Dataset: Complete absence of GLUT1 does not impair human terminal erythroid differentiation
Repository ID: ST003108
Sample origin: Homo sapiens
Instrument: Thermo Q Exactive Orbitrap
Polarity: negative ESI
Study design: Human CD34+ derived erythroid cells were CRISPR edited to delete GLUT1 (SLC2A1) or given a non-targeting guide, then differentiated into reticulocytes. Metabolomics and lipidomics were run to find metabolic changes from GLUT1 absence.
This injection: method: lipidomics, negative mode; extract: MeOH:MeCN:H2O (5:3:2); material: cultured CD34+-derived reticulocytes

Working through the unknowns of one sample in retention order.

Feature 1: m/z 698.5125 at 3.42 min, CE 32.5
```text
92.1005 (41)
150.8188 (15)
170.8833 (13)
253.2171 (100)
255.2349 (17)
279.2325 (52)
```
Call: C39H73NO7P-; most likely C39H74NO7P as [M-H]-. No structure assigned. Likely class: Glycerophospholipids. A better scan would help confirm this.

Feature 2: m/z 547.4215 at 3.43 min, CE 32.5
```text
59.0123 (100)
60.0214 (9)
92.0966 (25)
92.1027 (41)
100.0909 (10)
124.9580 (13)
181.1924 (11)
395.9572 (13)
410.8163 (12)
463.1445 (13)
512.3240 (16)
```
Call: Tentative composition C30H59O8-. Some main peaks are unassigned, so the spectrum may be mixed.

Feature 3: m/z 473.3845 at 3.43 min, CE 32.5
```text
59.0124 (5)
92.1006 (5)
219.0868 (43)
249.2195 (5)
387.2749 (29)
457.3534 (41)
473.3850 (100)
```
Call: Tentative formulas, best first: C27H53O6-, score 0.90. The first would be C27H54O6 as [M-H]-. If C27H53O6-: fragment formulas: 457.3534 C26H49O6-, 387.2749 C21H39O6-, 219.0868 C9H15O6-.

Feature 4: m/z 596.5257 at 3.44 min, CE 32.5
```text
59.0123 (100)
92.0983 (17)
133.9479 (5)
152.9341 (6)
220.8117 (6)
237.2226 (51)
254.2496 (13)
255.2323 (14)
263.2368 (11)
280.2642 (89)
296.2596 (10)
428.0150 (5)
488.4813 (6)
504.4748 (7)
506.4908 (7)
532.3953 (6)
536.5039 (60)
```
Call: Fragments: 536.5039 C34H66NO3-, 506.4908 C33H64NO2-, 504.4748 C33H62NO2-, 280.2642 C18H34NO-, 263.2368 C18H31O-, 255.2323 C16H31O2-. Composition C36H70NO5-; not identified further.

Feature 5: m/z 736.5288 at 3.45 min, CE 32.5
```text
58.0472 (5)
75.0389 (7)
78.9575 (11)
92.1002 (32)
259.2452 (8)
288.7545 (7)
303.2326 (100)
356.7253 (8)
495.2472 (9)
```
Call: Tentative composition C42H75NO7P-.

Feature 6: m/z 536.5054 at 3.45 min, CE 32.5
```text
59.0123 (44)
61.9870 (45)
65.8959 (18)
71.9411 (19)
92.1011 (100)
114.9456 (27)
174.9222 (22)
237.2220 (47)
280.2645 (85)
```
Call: Fragment formulas: 280.2645 C18H34NO-, 237.2220 C16H29O-. Tentative composition C34H66NO3-. Some main peaks are unassigned, so the spectrum may be mixed.

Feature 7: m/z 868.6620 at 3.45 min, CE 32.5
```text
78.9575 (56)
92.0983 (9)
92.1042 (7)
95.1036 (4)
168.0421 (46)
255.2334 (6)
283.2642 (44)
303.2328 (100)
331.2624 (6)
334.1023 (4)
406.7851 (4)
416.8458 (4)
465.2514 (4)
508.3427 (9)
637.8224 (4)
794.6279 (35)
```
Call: Probably SM 42:4;O2, C47H89N2O6P, as [M+CH3COO]-. The selected precursor is its M+1 isotope peak. The spectrum may be mixed.

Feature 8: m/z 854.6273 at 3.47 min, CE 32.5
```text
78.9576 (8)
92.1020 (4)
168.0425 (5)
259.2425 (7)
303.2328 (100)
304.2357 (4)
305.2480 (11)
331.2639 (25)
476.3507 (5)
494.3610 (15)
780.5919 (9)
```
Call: Fragments: 331.2639 C22H35O2-, 303.2328 C20H31O2-. Probably PC O-38:4, C46H86NO7P, as [M+CH3COO]-.

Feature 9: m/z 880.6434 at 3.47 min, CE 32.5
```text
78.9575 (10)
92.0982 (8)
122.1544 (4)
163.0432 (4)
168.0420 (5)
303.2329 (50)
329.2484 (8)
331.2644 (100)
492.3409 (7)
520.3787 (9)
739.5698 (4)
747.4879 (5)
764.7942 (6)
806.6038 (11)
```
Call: Peaks explained: 806.6038 C47H85NO7P-, 303.2329 C20H31O2-. A weak lead: PC O-40:5, C48H88NO7P, [M+CH3COO]-.

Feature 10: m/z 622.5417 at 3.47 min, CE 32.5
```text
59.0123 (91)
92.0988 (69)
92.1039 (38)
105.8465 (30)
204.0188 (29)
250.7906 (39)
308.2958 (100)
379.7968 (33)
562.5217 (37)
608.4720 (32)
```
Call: Tentative composition C38H72NO5-. A better scan would help confirm this. Some main peaks are unassigned, so the spectrum may be mixed.

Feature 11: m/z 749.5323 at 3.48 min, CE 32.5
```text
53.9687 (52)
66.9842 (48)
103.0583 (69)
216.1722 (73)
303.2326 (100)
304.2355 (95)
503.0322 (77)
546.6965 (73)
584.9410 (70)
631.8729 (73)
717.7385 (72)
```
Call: Tentative composition C43H75NO7P-. The selected precursor is its M+1 isotope peak.

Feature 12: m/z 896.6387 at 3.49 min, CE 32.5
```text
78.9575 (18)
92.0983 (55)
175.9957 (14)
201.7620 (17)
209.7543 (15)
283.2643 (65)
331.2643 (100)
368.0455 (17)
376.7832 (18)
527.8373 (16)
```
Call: Tentative composition C50H91NO10P-.

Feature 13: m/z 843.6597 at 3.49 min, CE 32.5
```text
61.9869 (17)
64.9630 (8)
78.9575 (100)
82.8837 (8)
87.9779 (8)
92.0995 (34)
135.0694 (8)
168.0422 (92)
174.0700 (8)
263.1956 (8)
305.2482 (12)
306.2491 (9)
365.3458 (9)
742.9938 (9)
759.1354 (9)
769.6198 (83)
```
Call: Fragments: 769.6198 C44H86N2O6P-, 305.2482 C20H33O2-, 263.1956 C12H27N2O4-, 168.0422 C4H11NO4P-. Tentative composition C47H92N2O8P-.

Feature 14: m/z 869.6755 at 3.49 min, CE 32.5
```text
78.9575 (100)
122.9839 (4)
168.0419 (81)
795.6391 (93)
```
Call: Composition C49H94N2O8P-; not identified further.

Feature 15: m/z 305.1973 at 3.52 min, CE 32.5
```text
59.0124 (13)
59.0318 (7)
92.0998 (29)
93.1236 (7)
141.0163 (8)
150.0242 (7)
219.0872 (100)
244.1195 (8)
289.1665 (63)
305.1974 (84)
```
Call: Tentative formulas, best first: C16H25N4O2-, score 0.16.

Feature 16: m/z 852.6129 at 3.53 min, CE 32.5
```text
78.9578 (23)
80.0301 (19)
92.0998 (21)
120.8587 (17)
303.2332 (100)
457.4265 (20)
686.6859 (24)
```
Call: A weak lead: PS O-42:4, C48H88NO9P, [M-H]-.

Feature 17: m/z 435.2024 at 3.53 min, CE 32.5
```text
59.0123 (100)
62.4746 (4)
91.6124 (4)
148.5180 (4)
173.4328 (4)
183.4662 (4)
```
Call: Tentative composition C23H31O8-. A better scan would help confirm this. Some main peaks are unassigned, so the spectrum may be mixed.

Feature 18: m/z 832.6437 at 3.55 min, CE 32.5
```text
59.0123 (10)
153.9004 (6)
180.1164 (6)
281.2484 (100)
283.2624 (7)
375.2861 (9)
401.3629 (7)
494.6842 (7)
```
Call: Assigned ions: 401.3629 C24H49O4-, 283.2624 C18H35O2-, 281.2484 C18H33O2-. Tentative composition C46H91NO9P-.

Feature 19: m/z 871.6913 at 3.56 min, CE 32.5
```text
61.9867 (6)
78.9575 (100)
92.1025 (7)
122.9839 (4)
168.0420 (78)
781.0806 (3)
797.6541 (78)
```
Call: Fragments: 797.6541 C46H90N2O6P-, 168.0420 C4H11NO4P-, 122.9839 C2H4O4P-. C49H96N2O8P-; most likely C47H93N2O6P as [M+CH3COO]-. No structure assigned. Likely class: Sphingolipids.

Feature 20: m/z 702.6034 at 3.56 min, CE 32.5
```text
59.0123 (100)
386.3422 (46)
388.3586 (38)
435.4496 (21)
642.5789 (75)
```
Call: Tentative composition C44H80NO5-.

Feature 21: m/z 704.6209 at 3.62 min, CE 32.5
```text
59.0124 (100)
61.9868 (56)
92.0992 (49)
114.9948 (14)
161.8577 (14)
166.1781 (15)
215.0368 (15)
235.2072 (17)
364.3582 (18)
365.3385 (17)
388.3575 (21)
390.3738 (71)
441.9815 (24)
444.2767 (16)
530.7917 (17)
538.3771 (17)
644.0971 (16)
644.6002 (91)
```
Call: Assigned ions: 390.3738 C26H48NO-, 388.3575 C26H46NO-, 364.3582 C24H46NO-. Tentative composition C44H82NO5-.

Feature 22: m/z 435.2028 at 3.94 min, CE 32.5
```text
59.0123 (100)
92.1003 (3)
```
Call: Tentative composition C23H31O8-. Some main peaks are unassigned, so the spectrum may be mixed.

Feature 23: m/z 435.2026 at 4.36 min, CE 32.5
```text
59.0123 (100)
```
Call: Tentative composition C23H31O8-. A better scan would help confirm this. Some main peaks are unassigned, so the spectrum may be mixed.

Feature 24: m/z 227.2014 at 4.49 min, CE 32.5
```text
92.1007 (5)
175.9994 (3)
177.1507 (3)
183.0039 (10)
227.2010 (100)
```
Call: Tentative composition C14H27O2-.

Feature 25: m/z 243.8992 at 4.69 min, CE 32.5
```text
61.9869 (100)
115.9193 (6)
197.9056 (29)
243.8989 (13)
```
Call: Likely inorganic or metal-containing ion. A better scan would help confirm this.
